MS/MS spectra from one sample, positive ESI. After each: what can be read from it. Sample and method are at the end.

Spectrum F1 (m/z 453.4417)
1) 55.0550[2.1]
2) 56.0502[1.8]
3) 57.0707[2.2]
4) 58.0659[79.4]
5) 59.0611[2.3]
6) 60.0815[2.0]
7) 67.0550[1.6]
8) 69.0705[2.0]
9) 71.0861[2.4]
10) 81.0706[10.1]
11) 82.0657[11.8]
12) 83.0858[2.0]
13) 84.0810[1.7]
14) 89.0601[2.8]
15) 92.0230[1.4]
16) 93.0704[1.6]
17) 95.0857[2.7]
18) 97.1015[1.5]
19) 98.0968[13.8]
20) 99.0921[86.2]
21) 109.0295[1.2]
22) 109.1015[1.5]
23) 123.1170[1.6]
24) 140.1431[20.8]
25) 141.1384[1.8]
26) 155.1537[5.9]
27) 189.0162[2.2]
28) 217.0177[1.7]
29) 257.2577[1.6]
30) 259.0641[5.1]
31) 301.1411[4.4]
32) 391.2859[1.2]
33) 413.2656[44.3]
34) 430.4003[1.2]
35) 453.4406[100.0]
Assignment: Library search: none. Formula: undetermined. By mass alone: 99.0921 C5H11N2+, 98.0968 C6H12N+, 82.0657 C5H8N+, 81.0706 C6H9+. Retention 6.7 min.

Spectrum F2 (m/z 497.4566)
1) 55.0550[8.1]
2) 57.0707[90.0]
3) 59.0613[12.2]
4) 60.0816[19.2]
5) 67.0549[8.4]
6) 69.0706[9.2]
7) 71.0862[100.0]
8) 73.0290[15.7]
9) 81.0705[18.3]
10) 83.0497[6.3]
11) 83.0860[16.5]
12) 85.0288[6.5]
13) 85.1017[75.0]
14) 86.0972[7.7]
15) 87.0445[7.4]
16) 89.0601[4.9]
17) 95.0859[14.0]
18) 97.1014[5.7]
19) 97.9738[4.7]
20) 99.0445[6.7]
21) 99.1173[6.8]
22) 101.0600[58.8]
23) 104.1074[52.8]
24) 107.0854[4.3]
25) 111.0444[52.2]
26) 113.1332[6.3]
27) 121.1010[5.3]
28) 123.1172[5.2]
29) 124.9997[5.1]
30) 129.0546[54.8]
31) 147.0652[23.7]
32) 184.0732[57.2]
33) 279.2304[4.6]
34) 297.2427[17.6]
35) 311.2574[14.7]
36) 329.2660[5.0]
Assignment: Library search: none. Formula: undetermined. By mass alone: 129.0546 C6H9O3+, 123.1172 C9H15+, 113.1332 C8H17+, 111.0444 C6H7O2+, 104.1074 C5H14NO+, 101.0600 C5H9O2+, 99.1173 C7H15+, 99.0445 C5H7O2+, 97.1014 C7H13+, 95.0859 C7H11+, 87.0445 C4H7O2+, 86.0972 C5H12N+, 85.1017 C6H13+, 85.0288 C4H5O2+, 83.0860 C6H11+, 83.0497 C5H7O+, 81.0705 C6H9+, 73.0290 C3H5O2+, 71.0862 C5H11+, 69.0706 C5H9+, 67.0549 C5H7+. Retention 6.7 min.

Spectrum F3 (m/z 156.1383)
1) 56.0502[2.6]
2) 58.0659[100.0] <C3H8N+>
3) 70.0658[5.1] <C4H8N+>
4) 73.0767[1.1]
5) 81.0703[3.8]
6) 83.0860[1.0]
7) 96.0812[9.5] <C6H10N+>
8) 97.0764[2.7]
9) 98.0968[97.1] <C6H12N+>
10) 99.0807[3.8]
11) 99.1000[3.2]
12) 109.1018[1.0]
13) 113.1075[2.8]
14) 114.9525[6.8]
15) 156.1382[67.7] <precursor>
Assignment: Tentatively Triacetonamine, CC1(C)CC(=O)CC(C)(C)N1 (C9H17NO, [M+H]+). Estimated probability 0.66. Retention 6.7 min.
Possible structures for C9H17NO [M+H]+ (probability): Triacetonamine, CC1(C)CC(=O)CC(C)(C)N1: 0.66; none of these: 0.34

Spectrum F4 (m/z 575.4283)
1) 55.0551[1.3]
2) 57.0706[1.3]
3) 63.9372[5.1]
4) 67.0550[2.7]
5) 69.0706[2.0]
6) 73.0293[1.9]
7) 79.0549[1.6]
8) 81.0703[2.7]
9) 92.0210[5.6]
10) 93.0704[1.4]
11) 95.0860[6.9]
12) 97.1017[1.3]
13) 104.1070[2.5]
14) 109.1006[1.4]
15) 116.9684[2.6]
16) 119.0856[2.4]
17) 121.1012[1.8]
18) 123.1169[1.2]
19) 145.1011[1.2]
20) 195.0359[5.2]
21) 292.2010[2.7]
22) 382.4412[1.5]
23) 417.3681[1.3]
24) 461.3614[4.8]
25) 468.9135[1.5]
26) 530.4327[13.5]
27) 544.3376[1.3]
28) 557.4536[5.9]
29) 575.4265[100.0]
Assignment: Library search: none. Formula: undetermined. By mass alone: 123.1169 C9H15+, 121.1012 C9H13+, 119.0856 C9H11+, 104.1070 C5H14NO+, 97.1017 C7H13+, 95.0860 C7H11+, 93.0704 C7H9+, 81.0703 C6H9+, 79.0549 C6H7+, 69.0706 C5H9+, 67.0550 C5H7+, 57.0706 C4H9+. Retention 6.7 min.

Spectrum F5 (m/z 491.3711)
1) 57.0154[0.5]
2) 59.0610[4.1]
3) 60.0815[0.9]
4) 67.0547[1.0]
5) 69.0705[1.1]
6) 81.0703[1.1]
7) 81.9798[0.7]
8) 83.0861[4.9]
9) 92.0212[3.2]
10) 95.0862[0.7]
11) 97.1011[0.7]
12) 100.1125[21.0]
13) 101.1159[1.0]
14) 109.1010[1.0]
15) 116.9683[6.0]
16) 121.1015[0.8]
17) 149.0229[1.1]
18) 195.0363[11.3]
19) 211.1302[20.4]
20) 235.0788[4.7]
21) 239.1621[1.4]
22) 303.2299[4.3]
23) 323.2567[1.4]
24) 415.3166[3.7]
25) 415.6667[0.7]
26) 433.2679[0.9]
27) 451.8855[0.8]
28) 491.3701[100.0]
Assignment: Ion formula probably C28H52NaO5+. This ion alone may not settle the call. Retention 6.8 min.

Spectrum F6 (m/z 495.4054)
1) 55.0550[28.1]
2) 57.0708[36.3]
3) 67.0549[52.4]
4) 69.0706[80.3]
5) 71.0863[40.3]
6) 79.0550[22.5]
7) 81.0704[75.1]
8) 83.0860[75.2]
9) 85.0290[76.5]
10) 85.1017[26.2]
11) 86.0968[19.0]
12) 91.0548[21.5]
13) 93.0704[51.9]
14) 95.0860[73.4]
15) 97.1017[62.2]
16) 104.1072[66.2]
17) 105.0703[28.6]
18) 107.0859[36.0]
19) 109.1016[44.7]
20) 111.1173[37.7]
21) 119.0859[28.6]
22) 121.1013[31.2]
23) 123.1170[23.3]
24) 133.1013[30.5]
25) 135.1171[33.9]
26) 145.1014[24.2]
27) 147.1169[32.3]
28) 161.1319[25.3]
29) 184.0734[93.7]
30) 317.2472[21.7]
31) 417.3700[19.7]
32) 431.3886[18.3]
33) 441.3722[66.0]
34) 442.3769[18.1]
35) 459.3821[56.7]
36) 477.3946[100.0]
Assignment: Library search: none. Formula: undetermined. By mass alone: 147.1169 C11H15+, 145.1014 C11H13+, 135.1171 C10H15+, 133.1013 C10H13+, 123.1170 C9H15+, 121.1013 C9H13+, 119.0859 C9H11+, 111.1173 C8H15+, 109.1016 C8H13+, 107.0859 C8H11+, 105.0703 C8H9+, 104.1072 C5H14NO+, 97.1017 C7H13+, 95.0860 C7H11+, 93.0704 C7H9+, 91.0548 C7H7+, 86.0968 C5H12N+, 85.1017 C6H13+, 85.0290 C4H5O2+, 83.0860 C6H11+, 81.0704 C6H9+, 79.0550 C6H7+, 71.0863 C5H11+, 69.0706 C5H9+, 67.0549 C5H7+. Retention 6.8 min.

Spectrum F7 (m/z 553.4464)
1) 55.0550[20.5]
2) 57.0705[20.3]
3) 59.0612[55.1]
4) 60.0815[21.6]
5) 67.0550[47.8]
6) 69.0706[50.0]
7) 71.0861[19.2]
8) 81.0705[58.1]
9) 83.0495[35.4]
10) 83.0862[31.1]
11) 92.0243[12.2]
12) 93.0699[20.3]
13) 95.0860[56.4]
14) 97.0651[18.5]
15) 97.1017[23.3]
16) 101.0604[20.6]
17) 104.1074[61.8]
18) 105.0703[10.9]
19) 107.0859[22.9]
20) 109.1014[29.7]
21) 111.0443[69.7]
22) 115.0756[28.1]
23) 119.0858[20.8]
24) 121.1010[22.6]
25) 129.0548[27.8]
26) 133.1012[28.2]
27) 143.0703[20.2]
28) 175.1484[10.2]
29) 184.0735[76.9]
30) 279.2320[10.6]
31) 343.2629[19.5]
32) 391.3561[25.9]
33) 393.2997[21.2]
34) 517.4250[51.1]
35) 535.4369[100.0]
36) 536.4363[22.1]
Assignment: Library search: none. Formula: undetermined. Neutral losses: H2O to 535.4369. By mass alone: 143.0703 C7H11O3+, 133.1012 C10H13+, 129.0548 C6H9O3+, 121.1010 C9H13+, 119.0858 C9H11+, 115.0756 C6H11O2+, 111.0443 C6H7O2+, 109.1014 C8H13+, 107.0859 C8H11+, 105.0703 C8H9+, 104.1074 C5H14NO+, 101.0604 C5H9O2+, 97.1017 C7H13+, 97.0651 C6H9O+, 95.0860 C7H11+, 93.0699 C7H9+, 92.0243 C4H2N3+, 83.0862 C6H11+, 83.0495 C5H7O+, 81.0705 C6H9+, 71.0861 C5H11+, 69.0706 C5H9+, 57.0705 C4H9+. Retention 6.8 min.

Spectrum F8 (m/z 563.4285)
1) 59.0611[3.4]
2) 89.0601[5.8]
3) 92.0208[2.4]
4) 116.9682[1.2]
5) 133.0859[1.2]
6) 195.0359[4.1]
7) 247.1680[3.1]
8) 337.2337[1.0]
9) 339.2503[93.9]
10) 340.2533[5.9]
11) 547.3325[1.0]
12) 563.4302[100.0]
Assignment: Ion formula probably C32H60NaO6+. Retention 6.8 min.

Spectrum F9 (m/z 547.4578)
1) 57.0707[3.9]
2) 58.9342[1.2]
3) 58.9374[4.5]
4) 92.0198[1.5]
5) 95.0862[1.4]
6) 104.1075[4.7] <C5H14NO+>
7) 125.0712[2.4]
8) 126.0551[3.0]
9) 208.1443[4.5] <C11H18N3O+>
10) 209.1286[10.6] <C11H17N2O2+>
11) 218.1284[5.1]
12) 292.2016[27.4]
13) 456.3577[2.4]
14) 512.4220[4.9] <C32H54N3O2+>
15) 530.4317[100.0] <C32H56N3O3+>
16) 531.4346[14.1]
Assignment: Ion C32H59N4O3+, likely [M+NH4]+ of C32H55N3O3; structure open. Estimated probability 0.82. Retention 6.8 min.
Possible structures for C32H55N3O3 [M+NH4]+ (probability): CCCCCCCCCCCCCCCC(=O)Nc1cc(NC(=O)C(C)(C)C)cc(NC(=O)C(C)(C)C)c1 (in silico): 0.18; none of these: 0.82

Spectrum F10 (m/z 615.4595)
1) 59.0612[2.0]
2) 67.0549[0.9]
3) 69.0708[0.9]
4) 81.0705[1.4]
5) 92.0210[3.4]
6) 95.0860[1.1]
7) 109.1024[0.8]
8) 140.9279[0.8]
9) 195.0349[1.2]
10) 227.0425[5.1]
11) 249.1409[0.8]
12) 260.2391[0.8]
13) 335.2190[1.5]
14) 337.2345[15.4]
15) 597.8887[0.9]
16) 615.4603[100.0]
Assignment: Ion formula probably C36H64NaO6+. Retention 6.8 min.

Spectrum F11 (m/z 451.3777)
1) 55.0550[10.7] <C4H7+>
2) 57.0706[17.9] <C4H9+>
3) 59.0611[7.2]
4) 60.0816[69.3]
5) 67.0549[32.3] <C5H7+>
6) 69.0706[20.8] <C5H9+>
7) 71.0861[20.2] <C5H11+>
8) 79.0545[5.0] <C6H7+>
9) 81.0705[39.6] <C6H9+>
10) 83.0860[20.5] <C6H11+>
11) 89.0603[6.4]
12) 93.0703[14.5] <C7H9+>
13) 95.0859[36.2] <C7H11+>
14) 97.1017[13.0] <C7H13+>
15) 105.0702[10.9] <C8H9+>
16) 107.0858[15.5] <C8H11+>
17) 109.1016[25.8] <C8H13+>
18) 119.0855[5.9] <C9H11+>
19) 121.1010[12.6] <C9H13+>
20) 123.1168[6.5] <C9H15+>
21) 135.0802[5.2] <C9H11O+>
22) 135.1165[4.8] <C10H15+>
23) 137.1324[6.2] <C10H17+>
24) 145.1008[5.2] <C11H13+>
25) 149.0229[12.9]
26) 149.1322[4.7] <C11H17+>
27) 195.1225[5.7]
28) 217.0178[12.0]
29) 387.3606[4.6]
30) 397.3460[12.2]
31) 405.3740[21.9] <C27H49O2+>
32) 415.3565[100.0]
33) 416.3600[14.9]
34) 432.3575[4.5]
35) 433.3670[80.7]
36) 434.3715[6.5]
Assignment: Ion formula probably C28H51O4+. Estimated probability 0.50. Retention 6.8 min.

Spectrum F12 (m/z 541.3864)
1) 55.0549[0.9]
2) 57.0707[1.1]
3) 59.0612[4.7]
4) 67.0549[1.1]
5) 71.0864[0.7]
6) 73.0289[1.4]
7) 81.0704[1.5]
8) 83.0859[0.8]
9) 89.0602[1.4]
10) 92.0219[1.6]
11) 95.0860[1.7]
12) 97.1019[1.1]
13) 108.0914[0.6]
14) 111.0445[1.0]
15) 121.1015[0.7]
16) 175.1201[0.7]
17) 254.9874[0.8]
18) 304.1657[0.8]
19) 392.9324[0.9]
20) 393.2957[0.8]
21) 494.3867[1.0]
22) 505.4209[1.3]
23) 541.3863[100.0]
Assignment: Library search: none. Formula: undetermined. By mass alone: 121.1015 C9H13+, 111.0445 C6H7O2+, 97.1019 C7H13+, 95.0860 C7H11+, 89.0602 C4H9O2+, 83.0859 C6H11+, 81.0704 C6H9+, 73.0289 C3H5O2+, 67.0549 C5H7+, 55.0549 C4H7+. Retention 6.8 min.

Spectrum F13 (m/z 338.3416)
1) 55.0550[12.1] <C4H7+>
2) 57.0707[12.5] <C4H9+>
3) 67.0549[11.0] <C5H7+>
4) 69.0706[33.0] <C5H9+>
5) 71.0861[12.2] <C5H11+>
6) 81.0706[18.2] <C6H9+>
7) 83.0862[30.1] <C6H11+>
8) 85.1017[11.5] <C6H13+>
9) 86.0608[2.6] <C4H8NO+>
10) 92.0242[5.1]
11) 93.0705[4.2] <C7H9+>
12) 95.0858[23.5] <C7H11+>
13) 97.0654[4.4] <C6H9O+>
14) 97.1016[23.9] <C7H13+>
15) 100.0761[5.7] <C5H10NO+>
16) 107.0859[3.4] <C8H11+>
17) 109.1015[14.8] <C8H13+>
18) 111.0810[4.2] <C7H11O+>
19) 111.1171[12.1] <C8H15+>
20) 114.0915[3.4] <C6H12NO+>
21) 121.1010[4.5] <C9H13+>
22) 123.0246[6.0]
23) 123.1175[4.3] <C9H15+>
24) 125.1320[4.0] <C9H17+>
25) 135.1169[14.7] <C10H15+>
26) 220.2793[2.9]
27) 254.2831[3.5]
28) 269.0025[4.7]
29) 294.3151[9.8]
30) 297.0001[4.5]
31) 298.3460[5.9]
32) 303.3042[11.6]
33) 310.1360[3.5]
34) 316.1542[2.9]
35) 321.3157[23.9] <C22H41O+>
36) 338.3419[100.0] <precursor>
Assignment: A weak lead: FA 22:1 amide, C22H43NO, [M+H]+. Estimated probability 0.56. Retention 6.8 min.

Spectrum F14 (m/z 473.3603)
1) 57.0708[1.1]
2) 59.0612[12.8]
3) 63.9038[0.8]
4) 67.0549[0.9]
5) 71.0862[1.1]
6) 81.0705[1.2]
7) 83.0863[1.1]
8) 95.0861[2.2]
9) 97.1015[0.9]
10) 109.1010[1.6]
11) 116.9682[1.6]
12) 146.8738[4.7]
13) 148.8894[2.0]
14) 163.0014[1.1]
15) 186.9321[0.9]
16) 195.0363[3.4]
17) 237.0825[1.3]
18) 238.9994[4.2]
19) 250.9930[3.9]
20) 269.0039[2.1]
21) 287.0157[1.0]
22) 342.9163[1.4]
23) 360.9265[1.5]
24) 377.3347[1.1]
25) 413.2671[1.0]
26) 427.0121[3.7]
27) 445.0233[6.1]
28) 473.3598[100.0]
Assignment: Ion formula C28H50NaO4+; adduct and structure open. This ion alone may not settle the call. Retention 6.8 min.

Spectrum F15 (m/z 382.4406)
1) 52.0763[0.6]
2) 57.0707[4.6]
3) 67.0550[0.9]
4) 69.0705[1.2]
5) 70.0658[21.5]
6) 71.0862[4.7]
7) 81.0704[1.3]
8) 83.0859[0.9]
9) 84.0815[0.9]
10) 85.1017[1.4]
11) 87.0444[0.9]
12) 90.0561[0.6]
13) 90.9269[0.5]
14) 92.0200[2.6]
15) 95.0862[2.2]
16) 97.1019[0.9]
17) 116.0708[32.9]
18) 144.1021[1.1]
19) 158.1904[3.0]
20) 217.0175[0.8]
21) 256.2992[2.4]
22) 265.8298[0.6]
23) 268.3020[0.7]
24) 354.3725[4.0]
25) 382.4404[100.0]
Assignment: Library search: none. Formula: undetermined. By mass alone: 158.1904 C10H24N+, 116.0708 C5H10NO2+, 95.0862 C7H11+, 71.0862 C5H11+, 70.0658 C4H8N+. Retention 6.8 min.

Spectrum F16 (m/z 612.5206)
1) 55.0551[15.4] <C4H7+>
2) 57.0706[12.7] <C4H9+>
3) 59.0612[90.5]
4) 67.0550[43.4] <C5H7+>
5) 69.0706[44.4] <C5H9+>
6) 71.0862[12.5] <C5H11+>
7) 79.0547[18.2] <C6H7+>
8) 81.0704[70.8] <C6H9+>
9) 83.0861[25.8] <C6H11+>
10) 92.0240[10.1]
11) 93.0704[32.6] <C7H9+>
12) 95.0861[61.6] <C7H11+>
13) 97.1017[34.5] <C7H13+>
14) 105.0703[7.6] <C8H9+>
15) 107.0858[22.2] <C8H11+>
16) 109.1015[34.1] <C8H13+>
17) 111.1172[21.9] <C8H15+>
18) 116.9681[12.7]
19) 119.0856[14.0] <C9H11+>
20) 121.1014[54.4] <C9H13+>
21) 123.1168[19.1] <C9H15+>
22) 133.1014[16.0] <C10H13+>
23) 135.1169[11.2] <C10H15+>
24) 139.1118[45.9] <C9H15O+>
25) 147.1169[12.1] <C11H15+>
26) 169.1225[12.8] <C10H17O2+>
27) 195.0367[15.6]
28) 203.1282[28.5] <C10H19O4+>
29) 279.2318[20.6] <C18H31O2+>
30) 375.3619[22.3]
31) 391.3581[24.2] <C26H47O2+>
32) 405.3726[7.7]
33) 435.3479[39.6]
34) 559.4706[47.8]
35) 577.4817[100.0]
36) 578.4872[15.4]
Assignment: Ion formula probably C36H70NO6+. Estimated probability 0.53. Retention 6.8 min.

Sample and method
Sample origin: Homo sapiens
Acquired on: Q-Exactive MS
Study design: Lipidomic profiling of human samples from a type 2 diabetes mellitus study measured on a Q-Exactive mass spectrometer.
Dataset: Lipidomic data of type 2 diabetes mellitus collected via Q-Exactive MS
Keywords: metabolomics
